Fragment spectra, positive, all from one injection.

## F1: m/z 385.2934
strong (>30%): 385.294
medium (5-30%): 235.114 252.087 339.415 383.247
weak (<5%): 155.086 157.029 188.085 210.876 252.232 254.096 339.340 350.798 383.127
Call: Ion formula probably C22H41O5+. This scan alone may not settle the call. RT 6.6 min.

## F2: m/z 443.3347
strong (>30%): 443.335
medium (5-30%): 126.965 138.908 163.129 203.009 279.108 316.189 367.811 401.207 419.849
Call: Ion formula probably C23H48NaO6+. This ion alone may not settle the call. RT 6.8 min.

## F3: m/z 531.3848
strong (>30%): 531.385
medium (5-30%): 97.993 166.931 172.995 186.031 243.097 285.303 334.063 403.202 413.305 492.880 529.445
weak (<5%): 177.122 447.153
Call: Ion formula probably C27H56NaO8+. This ion alone may not settle the call. RT 6.8 min.

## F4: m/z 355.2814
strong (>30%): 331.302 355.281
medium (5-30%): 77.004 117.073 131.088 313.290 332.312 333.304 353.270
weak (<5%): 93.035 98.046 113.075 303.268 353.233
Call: Ion formula probably C19H40NaO4+. This ion alone may not settle the call. RT 6.8 min.

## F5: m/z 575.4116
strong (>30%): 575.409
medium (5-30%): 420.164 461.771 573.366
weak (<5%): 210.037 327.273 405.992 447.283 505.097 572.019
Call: Ion formula probably C29H60NaO9+. This ion alone may not settle the call. RT 6.9 min.

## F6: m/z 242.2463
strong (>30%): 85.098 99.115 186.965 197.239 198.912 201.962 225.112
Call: Ion formula probably C15H32NO+. This scan alone may not settle the call. RT 7.0 min.

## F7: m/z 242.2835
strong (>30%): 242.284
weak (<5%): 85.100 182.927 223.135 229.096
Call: Composition C16H36N+; not identified further. This scan alone may not settle the call. RT 7.0 min.

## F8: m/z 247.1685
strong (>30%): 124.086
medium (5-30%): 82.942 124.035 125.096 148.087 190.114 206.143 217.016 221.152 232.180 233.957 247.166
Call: Ion formula probably C16H23O2+. This scan alone may not settle the call. Much of the strong signal is not assigned to this ion. RT 7.0 min.

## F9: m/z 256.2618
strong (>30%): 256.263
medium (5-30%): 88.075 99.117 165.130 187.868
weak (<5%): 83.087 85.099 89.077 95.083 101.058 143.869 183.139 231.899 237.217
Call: Composition C16H34NO+; not identified further. This scan alone may not settle the call. RT 7.1 min.

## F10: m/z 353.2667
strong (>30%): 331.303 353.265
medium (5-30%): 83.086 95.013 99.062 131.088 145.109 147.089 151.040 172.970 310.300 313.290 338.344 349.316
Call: Ion formula probably C19H38NaO4+. This ion alone may not settle the call. Much of the strong signal is not assigned to this ion. RT 7.2 min.

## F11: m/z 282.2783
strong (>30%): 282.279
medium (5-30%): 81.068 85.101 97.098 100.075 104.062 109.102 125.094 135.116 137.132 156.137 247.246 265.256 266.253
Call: Composition C18H36NO+; not identified further. RT 7.2 min.

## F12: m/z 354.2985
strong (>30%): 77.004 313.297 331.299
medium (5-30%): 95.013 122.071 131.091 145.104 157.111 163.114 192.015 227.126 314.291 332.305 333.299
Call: Ion formula probably C21H40NO3+. This scan alone may not settle the call. RT 7.3 min.

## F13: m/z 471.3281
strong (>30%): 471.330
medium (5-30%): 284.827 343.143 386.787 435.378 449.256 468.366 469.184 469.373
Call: Ion formula probably C24H48NaO7+. This ion alone may not settle the call. RT 7.4 min.

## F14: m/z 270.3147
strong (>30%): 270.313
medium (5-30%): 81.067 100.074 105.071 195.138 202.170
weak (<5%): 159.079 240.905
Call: Ion formula probably C18H40N+. RT 7.4 min.

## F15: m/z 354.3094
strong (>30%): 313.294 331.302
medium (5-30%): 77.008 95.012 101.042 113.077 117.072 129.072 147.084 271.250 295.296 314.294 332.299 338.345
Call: By mass alone: 95.012 C5H3O2+. No confident formula. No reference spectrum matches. RT 7.4 min.

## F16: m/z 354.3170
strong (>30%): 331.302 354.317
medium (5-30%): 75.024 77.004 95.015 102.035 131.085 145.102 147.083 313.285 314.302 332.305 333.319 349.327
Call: By mass alone: 145.102 C11H13+, 131.085 C10H11+. No confident formula. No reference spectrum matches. RT 7.6 min.

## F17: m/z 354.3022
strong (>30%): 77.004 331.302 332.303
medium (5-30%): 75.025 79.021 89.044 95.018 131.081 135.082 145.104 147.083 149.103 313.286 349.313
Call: Ion formula probably C21H40NO3+. This scan alone may not settle the call. Much of the strong signal is not assigned to this ion. RT 7.6 min.

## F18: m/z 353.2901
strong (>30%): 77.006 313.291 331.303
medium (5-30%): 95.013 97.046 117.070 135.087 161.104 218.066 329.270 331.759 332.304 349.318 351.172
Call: By mass alone: 117.070 C9H9+, 95.013 C5H3O2+. No confident formula. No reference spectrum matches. RT 7.6 min.

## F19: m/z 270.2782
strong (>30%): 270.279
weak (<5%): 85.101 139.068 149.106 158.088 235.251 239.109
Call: Ion formula probably C17H36NO+. RT 7.7 min.

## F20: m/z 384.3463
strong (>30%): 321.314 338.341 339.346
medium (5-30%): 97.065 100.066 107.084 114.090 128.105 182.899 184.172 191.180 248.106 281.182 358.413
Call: Mass differences fit CH2O2 to 338.341. Ion formula probably C23H46NO3+. This scan alone may not settle the call. RT 7.7 min.

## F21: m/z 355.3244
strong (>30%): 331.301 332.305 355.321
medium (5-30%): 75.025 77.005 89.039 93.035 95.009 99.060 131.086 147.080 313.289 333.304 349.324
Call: By mass alone: 131.086 C10H11+, 89.039 C7H5+. No confident formula. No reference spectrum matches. RT 7.8 min.

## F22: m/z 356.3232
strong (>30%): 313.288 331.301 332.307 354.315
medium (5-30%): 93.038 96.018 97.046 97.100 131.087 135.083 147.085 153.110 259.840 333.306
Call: By mass alone: 97.100 C7H13+, 96.018 C3H2N3O+. No confident formula. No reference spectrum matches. RT 7.9 min.

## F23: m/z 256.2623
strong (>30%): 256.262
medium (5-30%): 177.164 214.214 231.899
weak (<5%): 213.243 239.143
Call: Mass differences fit C3H6 to 214.214. Ion formula probably C16H34NO+. This scan alone may not settle the call. RT 7.9 min.

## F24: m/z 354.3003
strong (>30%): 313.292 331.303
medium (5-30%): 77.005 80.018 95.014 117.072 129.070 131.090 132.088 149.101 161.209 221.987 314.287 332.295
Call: Ion formula probably C21H40NO3+. Much of the strong signal is not assigned to this ion. RT 8.0 min.

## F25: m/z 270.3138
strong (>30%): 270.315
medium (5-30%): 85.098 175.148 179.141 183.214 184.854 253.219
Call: Ion formula probably C18H40N+. This scan alone may not settle the call. RT 8.0 min.

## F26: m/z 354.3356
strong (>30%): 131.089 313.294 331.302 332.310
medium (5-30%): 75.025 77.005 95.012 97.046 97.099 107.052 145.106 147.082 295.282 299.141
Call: By mass alone: 95.012 C5H3O2+. No confident formula. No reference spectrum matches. RT 8.1 min.

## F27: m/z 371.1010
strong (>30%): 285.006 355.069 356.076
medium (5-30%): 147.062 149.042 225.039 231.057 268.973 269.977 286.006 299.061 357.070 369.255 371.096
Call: Likely siloxane background ion. Estimated probability 0.95. RT 8.2 min.

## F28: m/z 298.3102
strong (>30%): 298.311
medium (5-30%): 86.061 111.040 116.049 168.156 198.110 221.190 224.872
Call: Ion formula probably C19H40NO+. RT 8.3 min.

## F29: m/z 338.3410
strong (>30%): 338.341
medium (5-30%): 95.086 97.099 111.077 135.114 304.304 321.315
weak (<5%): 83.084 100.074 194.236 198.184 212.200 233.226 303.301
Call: Mass differences fit NH3 to 321.315. Likely the lipid FA 22:1 amide (C22H43NO, [M+H]+). RT 8.4 min.

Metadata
Source: Homo sapiens
MS platform: maXis
Study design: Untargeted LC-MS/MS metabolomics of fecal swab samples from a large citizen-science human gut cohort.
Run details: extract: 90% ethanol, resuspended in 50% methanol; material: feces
Study: AmericanGut3K dataset
